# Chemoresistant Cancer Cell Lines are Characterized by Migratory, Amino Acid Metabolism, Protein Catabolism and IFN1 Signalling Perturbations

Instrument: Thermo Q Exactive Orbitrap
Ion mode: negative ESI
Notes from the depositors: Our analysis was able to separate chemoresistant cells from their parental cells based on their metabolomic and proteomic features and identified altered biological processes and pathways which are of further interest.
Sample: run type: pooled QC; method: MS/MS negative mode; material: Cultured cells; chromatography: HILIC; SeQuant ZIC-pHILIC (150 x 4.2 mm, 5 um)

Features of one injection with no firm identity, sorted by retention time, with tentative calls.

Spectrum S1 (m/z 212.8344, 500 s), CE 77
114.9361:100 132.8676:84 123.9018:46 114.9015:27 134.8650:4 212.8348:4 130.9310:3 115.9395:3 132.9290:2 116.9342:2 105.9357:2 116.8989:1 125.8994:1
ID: Reads as inorganic or metal-containing ion. Estimated probability 0.80.

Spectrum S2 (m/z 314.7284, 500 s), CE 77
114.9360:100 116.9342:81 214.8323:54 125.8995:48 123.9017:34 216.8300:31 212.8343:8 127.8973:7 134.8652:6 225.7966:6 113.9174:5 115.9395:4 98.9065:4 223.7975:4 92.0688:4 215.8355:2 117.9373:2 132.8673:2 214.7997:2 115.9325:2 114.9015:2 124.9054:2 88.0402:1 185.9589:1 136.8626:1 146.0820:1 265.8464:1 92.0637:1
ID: Reads as inorganic or metal-containing ion. Estimated probability 0.80.

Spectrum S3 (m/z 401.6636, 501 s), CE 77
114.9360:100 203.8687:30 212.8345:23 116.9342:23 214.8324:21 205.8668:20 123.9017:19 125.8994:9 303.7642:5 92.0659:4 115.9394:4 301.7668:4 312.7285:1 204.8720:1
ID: Reads as inorganic or metal-containing ion. Estimated probability 0.80.

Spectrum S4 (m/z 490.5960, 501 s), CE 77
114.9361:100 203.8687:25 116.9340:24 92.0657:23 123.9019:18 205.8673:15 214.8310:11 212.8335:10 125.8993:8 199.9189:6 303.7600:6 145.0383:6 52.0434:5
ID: Reads as inorganic or metal-containing ion. Estimated probability 0.80.

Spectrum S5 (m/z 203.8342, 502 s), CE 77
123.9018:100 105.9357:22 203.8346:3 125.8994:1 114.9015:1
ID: Reads as inorganic or metal-containing ion. Estimated probability 0.80.

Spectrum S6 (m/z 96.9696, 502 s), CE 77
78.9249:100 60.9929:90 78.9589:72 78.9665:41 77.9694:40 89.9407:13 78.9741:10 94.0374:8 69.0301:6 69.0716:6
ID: Neutral losses: H2O to 78.9589, HCl to 60.9929. Formula: undetermined. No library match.

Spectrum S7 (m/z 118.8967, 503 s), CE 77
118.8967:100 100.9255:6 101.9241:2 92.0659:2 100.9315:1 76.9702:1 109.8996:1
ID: Reads as inorganic or metal-containing ion. Estimated probability 0.80.

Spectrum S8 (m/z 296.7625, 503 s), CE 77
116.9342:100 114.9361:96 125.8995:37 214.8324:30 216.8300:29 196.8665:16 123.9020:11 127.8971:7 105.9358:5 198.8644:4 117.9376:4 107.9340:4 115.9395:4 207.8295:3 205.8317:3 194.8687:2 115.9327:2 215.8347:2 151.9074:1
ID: Reads as inorganic or metal-containing ion. Estimated probability 0.80.

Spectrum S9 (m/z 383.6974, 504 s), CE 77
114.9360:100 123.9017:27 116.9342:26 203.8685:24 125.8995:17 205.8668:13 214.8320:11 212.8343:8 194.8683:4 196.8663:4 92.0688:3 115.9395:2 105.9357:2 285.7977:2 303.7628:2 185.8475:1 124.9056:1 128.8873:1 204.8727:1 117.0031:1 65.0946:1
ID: Reads as inorganic or metal-containing ion. Estimated probability 0.80.

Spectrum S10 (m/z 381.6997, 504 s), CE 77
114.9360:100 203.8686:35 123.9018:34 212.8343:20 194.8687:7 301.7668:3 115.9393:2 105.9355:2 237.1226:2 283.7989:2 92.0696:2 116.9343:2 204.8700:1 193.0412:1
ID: Reads as inorganic or metal-containing ion. Estimated probability 0.80.

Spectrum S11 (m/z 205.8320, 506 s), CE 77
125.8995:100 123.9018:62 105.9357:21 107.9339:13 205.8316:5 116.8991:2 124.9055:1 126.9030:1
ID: Reads as inorganic or metal-containing ion. Estimated probability 0.80.

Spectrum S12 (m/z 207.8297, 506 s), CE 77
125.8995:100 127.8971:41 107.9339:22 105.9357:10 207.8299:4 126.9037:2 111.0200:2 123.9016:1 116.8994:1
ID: Reads as inorganic or metal-containing ion. Estimated probability 0.80.

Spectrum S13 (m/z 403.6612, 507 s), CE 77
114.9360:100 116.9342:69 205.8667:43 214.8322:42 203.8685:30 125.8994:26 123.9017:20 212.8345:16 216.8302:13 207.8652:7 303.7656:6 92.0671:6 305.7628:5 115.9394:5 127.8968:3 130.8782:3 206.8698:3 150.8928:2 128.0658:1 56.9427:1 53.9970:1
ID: Reads as inorganic or metal-containing ion. Estimated probability 0.80.

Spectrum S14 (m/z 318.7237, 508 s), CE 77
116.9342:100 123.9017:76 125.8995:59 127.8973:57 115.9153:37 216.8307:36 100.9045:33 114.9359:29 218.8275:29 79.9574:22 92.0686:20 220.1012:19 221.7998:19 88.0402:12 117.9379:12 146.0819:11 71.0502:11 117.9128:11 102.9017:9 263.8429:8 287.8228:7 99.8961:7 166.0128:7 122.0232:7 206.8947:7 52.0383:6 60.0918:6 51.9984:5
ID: Reads as inorganic or metal-containing ion. Estimated probability 0.80.

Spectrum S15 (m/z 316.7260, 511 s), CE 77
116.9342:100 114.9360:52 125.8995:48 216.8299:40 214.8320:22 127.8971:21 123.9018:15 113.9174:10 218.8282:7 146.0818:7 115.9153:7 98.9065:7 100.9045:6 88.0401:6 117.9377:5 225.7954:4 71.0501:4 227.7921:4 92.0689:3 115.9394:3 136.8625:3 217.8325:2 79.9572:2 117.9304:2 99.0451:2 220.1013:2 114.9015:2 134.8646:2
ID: Reads as inorganic or metal-containing ion. Estimated probability 0.80.

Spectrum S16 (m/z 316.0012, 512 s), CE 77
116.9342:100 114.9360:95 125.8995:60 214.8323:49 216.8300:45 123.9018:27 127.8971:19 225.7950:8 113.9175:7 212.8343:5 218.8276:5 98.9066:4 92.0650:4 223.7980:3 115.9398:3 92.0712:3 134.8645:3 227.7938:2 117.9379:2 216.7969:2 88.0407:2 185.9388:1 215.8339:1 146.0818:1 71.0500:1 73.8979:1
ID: Reads as inorganic or metal-containing ion. Estimated probability 0.80. The spectrum may be mixed.

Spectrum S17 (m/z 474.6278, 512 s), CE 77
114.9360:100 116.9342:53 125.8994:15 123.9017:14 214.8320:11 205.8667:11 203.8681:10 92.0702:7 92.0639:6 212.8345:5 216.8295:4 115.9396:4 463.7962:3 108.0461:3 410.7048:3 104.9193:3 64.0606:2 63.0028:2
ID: Reads as inorganic or metal-containing ion. Estimated probability 0.80.

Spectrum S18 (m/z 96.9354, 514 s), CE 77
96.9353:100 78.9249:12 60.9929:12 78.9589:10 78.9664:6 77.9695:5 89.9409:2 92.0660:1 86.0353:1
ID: Reads as inorganic or metal-containing ion. Estimated probability 0.80. The spectrum may be mixed.

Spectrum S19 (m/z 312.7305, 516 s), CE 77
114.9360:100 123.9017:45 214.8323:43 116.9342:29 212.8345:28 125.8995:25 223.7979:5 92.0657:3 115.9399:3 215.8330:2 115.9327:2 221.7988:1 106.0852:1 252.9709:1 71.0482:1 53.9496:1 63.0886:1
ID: Reads as inorganic or metal-containing ion. Estimated probability 0.80.
